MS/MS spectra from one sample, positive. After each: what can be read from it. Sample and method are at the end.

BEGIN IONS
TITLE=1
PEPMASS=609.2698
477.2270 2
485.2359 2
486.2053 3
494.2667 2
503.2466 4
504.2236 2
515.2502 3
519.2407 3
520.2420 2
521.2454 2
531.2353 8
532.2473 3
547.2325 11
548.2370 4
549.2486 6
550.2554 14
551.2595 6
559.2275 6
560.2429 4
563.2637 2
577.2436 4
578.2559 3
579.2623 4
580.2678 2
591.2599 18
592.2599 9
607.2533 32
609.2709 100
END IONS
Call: Mass differences fit CH4O to 577.2436, C2H4O2 to 549.2486. RT = 8.5 min

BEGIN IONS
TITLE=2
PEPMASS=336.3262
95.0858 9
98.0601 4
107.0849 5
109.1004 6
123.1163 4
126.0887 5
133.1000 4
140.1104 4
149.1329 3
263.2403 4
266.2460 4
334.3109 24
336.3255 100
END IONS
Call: Ion C22H42NO+, likely [M+H]+ of C22H41NO; structure open. RT = 9.2 min

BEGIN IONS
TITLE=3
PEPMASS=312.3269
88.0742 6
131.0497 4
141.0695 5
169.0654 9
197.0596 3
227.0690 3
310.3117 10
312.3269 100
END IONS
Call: Composition C20H42NO+; not identified further. A better scan would help confirm this. RT = 9.4 min

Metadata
Source given for the study: food metagenome
Instrument: maXis
Preparation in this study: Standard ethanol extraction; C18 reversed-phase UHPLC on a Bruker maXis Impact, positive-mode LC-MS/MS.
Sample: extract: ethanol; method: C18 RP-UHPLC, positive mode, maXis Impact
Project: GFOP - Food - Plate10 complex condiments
